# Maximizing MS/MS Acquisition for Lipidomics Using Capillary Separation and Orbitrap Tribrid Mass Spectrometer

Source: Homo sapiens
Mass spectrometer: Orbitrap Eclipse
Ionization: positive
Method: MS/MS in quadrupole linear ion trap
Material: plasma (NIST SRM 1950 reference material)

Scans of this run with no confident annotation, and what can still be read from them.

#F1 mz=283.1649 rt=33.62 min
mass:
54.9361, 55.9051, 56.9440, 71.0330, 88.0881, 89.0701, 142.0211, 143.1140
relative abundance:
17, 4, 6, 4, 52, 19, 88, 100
Ion formula probably C14H23N2O4+. A better scan would help confirm this. Some main peaks are unassigned, so the spectrum may be mixed.

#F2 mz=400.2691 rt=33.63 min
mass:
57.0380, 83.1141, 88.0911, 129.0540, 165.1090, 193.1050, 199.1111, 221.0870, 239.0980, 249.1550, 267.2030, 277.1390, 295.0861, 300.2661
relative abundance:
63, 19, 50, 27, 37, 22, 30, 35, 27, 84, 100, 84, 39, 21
Ion formula probably C21H38NO6+. Some main peaks are unassigned, so the spectrum may be mixed.

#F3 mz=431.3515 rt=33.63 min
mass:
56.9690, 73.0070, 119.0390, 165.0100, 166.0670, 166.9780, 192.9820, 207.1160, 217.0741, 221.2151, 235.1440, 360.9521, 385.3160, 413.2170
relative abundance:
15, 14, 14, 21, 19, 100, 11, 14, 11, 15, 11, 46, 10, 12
Ion formula probably C28H47O3+. A better scan would help confirm this. Some main peaks are unassigned, so the spectrum may be mixed.

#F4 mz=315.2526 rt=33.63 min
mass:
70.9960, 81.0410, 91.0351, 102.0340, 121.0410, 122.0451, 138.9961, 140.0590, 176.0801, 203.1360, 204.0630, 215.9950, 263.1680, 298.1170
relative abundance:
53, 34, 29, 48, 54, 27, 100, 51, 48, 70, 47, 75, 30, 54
Ion formula probably C18H35O4+. A better scan would help confirm this. Some main peaks are unassigned, so the spectrum may be mixed.

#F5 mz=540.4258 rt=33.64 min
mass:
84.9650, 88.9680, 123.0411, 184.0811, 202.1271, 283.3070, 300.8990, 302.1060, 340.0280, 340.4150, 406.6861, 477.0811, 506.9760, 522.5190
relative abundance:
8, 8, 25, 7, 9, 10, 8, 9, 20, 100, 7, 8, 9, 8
Ion formula probably C31H58NO6+.

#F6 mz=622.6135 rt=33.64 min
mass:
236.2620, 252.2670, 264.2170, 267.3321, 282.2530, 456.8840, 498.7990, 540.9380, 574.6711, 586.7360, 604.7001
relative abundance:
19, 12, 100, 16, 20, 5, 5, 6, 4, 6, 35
Ion formula probably C40H80NO3+. Some main peaks are unassigned, so the spectrum may be mixed.

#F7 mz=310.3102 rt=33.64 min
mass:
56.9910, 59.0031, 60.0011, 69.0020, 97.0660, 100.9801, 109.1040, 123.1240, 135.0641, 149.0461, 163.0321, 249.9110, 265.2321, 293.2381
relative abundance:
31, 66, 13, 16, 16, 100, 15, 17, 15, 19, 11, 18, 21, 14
Unknown.

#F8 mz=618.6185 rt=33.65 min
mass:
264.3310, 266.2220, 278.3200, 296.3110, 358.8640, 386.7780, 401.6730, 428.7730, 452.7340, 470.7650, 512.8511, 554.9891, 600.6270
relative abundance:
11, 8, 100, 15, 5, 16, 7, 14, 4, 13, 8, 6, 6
Ion formula probably C41H80NO2+. A better scan would help confirm this. Some main peaks are unassigned, so the spectrum may be mixed.

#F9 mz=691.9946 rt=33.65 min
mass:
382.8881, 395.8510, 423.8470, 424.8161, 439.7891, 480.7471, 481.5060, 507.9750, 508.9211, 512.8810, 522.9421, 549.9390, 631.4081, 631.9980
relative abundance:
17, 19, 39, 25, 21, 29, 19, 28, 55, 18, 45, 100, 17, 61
Likely inorganic or metal-containing ion. Confidence 0.65.

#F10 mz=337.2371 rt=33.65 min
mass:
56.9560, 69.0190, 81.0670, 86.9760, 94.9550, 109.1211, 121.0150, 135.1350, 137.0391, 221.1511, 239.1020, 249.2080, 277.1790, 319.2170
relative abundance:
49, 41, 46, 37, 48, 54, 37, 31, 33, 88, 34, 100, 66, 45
Ion formula probably C20H33O4+.

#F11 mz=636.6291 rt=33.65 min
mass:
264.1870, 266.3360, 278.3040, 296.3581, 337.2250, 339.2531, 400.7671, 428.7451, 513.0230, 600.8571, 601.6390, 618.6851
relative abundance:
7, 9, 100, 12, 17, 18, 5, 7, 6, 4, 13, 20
Ion formula probably C41H82NO3+. A better scan would help confirm this. Some main peaks are unassigned, so the spectrum may be mixed.

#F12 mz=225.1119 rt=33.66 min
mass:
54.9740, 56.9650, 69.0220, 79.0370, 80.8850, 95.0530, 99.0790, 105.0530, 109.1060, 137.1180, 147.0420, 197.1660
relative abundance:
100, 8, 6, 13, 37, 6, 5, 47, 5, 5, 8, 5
Ion formula probably C12H17O4+. A better scan would help confirm this. Some main peaks are unassigned, so the spectrum may be mixed.

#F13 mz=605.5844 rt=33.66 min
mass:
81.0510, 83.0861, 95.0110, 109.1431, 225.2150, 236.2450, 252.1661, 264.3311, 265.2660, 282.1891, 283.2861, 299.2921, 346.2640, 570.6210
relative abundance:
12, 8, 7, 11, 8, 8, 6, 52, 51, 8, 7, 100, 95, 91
Ion formula probably C40H77O3+. Another ion of the same compound would help confirm this. Some main peaks are unassigned, so the spectrum may be mixed.

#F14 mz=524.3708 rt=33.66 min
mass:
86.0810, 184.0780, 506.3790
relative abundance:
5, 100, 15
Ion formula C26H55NO7P+; adduct and structure open. A better scan would help confirm this. Some main peaks are unassigned, so the spectrum may be mixed.

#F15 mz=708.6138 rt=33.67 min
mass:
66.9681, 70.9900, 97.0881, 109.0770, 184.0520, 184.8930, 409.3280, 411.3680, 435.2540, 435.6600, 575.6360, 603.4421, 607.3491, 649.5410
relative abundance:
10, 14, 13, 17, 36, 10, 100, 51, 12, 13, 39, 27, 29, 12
Ion formula probably C43H82NO6+.
